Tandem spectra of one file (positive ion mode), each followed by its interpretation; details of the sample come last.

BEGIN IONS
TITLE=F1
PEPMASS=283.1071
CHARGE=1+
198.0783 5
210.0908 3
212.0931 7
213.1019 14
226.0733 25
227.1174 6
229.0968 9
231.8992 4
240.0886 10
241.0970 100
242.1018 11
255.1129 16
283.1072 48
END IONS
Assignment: Ion formula probably C16H15N2O3+. A better scan would help confirm this. Confidence 0.74. RT 8.8 min.
Annotated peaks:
213.1019 C13H13N2O+ loss of C3H2O2
226.0733 C13H10N2O2+•
227.1174 C14H15N2O+ loss of C2O2
229.0968 C13H13N2O2+ loss of C3H2O
240.0886 C14H12N2O2+•
241.0970 C14H13N2O2+ loss of C2H2O
255.1129 C15H15N2O2+ loss of CO
283.1072 C16H15N2O3+ precursor

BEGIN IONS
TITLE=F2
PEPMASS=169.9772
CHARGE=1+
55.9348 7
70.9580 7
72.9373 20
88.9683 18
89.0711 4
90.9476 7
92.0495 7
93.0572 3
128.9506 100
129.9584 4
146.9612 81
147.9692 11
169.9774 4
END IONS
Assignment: Reads as inorganic or metal-containing ion. Confidence 0.80. RT 8.9 min.

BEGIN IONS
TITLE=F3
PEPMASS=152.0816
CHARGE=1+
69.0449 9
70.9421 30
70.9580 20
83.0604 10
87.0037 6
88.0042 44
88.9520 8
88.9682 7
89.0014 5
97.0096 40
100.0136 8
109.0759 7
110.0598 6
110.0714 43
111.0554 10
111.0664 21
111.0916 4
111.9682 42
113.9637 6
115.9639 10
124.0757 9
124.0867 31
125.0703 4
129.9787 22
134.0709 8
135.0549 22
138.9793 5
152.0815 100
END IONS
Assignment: Ion formula probably C7H10N3O+. RT 8.9 min.

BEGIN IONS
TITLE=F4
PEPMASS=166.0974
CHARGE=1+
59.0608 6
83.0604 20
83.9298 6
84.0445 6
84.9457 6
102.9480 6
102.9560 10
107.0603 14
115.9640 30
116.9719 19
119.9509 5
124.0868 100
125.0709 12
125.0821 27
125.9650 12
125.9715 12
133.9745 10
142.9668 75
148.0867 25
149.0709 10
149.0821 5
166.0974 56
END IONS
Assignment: C8H12N3O+; most likely C8H11N3O as [M+H]+. No structure assigned. RT 8.9 min.

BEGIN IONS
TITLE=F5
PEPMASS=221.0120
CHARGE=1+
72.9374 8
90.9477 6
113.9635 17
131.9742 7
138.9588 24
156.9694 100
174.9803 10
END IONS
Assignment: Reads as inorganic or metal-containing ion. Confidence 0.80. RT 8.9 min.

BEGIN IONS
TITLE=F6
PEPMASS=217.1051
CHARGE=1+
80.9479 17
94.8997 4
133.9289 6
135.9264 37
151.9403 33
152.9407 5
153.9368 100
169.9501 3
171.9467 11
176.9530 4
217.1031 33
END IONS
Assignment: Reads as inorganic or metal-containing ion. Confidence 0.80. RT 8.9 min.

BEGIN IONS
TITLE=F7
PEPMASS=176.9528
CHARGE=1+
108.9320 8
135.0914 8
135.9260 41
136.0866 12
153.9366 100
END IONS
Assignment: Reads as inorganic or metal-containing ion. Confidence 0.80. RT 8.9 min.

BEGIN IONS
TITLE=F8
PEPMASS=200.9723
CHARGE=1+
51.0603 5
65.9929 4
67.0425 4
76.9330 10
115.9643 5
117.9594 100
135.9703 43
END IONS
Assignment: Reads as inorganic or metal-containing ion. Confidence 0.80. RT 8.9 min.

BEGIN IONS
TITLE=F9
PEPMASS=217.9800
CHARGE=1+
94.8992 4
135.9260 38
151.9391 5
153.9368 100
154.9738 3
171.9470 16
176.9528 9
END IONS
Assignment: Reads as inorganic or metal-containing ion. Confidence 0.80. RT 9.0 min.

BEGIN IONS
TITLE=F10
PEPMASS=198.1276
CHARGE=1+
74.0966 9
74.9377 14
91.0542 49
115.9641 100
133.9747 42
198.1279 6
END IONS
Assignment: The ion is C14H16N+. Some main peaks are unassigned, so the spectrum may be mixed. RT 9.0 min.

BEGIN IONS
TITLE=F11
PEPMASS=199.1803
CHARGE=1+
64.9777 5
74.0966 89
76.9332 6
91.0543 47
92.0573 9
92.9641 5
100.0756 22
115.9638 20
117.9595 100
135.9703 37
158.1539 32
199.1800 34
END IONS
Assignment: The ion is C11H23N2O+. Likely class: Organic carbonic acids and derivatives. Confidence 0.96. RT 9.1 min.
Annotated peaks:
74.0966 C4H12N+ loss of C7H11NO
91.0543 C7H7+ loss of C4H16N2O
100.0756 C5H10NO+ loss of C6H13N
158.1539 C9H20NO+ loss of C2H3N
199.1800 C11H23N2O+ precursor

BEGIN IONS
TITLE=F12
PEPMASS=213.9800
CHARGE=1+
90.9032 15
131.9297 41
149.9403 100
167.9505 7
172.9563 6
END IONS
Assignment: Reads as inorganic or metal-containing ion. Confidence 0.80. RT 9.1 min.

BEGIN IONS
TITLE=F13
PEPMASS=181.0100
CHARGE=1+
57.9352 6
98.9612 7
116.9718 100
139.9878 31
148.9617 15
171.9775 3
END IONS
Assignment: Reads as inorganic or metal-containing ion. Confidence 0.80. RT 9.1 min.

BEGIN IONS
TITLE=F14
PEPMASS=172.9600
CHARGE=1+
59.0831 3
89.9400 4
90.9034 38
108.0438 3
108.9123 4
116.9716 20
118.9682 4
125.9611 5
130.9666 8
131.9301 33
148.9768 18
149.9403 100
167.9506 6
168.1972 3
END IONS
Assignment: Reads as inorganic or metal-containing ion. Confidence 0.80. RT 9.1 min.

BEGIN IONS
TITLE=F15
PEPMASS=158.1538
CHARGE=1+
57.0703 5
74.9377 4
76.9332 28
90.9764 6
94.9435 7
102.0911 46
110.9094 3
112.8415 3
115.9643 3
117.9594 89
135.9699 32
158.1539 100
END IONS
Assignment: C9H20NO+; most likely C9H19NO as [M+H]+. No structure assigned. RT 9.1 min.

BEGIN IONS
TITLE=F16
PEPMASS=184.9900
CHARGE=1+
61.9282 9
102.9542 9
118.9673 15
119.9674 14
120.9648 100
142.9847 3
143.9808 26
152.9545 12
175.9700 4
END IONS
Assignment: Reads as inorganic or metal-containing ion. Confidence 0.80. RT 9.2 min.

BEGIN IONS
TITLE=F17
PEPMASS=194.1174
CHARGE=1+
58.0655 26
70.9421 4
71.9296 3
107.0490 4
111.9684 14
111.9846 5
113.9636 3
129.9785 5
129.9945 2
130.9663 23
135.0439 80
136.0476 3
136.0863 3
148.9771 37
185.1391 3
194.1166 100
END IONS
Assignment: [M]+ of C11H16NO2; best candidate, uncertain: (4-carboxyphenyl)methyl-trimethylazanium, C[N+](C)(C)Cc1ccc(C(=O)O)cc1. Confidence 0.51. RT 9.3 min.
Annotated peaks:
58.0655 C3H8N+ loss of C8H8O2
107.0490 C7H7O+ loss of C4H9NO
135.0439 C8H7O2+ loss of C3H9N
194.1166 C11H16NO2+ precursor
Structure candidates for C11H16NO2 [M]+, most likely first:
(4-carboxyphenyl)methyl-trimethylazanium, C[N+](C)(C)Cc1ccc(C(=O)O)cc1: 51%
other: 49%

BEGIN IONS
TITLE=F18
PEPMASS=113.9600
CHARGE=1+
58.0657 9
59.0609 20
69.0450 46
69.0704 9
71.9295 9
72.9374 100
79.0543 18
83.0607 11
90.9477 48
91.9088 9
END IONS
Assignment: Reads as inorganic or metal-containing ion. A better scan would help confirm this. Confidence 0.78. RT 9.3 min.

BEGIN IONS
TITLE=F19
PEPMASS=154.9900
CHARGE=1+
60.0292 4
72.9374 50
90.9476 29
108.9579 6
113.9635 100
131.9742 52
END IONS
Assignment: Reads as inorganic or metal-containing ion. Confidence 0.80. RT 9.4 min.

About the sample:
Species: Homo sapiens
Instrument: Q Exactive
Preparation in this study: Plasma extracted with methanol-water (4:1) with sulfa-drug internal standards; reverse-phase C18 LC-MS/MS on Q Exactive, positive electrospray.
Extract: methanol-water (4:1)
Method: C18 positive mode Q Exactive
Sampling clock time: 11:15
Clinical group: sleep deprivation
Time: Visit1
Material: blood plasma
Project: ONR Primary - Human-Plasma
Repository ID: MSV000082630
